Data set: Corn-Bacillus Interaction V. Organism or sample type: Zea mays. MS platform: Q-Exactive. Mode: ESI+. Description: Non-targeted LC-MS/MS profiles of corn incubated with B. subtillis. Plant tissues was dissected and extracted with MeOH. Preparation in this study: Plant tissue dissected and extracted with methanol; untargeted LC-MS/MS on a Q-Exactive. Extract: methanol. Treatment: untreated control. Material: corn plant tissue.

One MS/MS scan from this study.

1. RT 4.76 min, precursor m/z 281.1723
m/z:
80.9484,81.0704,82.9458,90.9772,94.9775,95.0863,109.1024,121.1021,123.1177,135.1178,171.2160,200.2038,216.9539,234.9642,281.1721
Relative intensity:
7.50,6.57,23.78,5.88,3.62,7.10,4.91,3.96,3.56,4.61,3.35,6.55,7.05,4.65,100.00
Best ion formula, uncertain: C14H26NaO4+. The call may need more than this one scan.
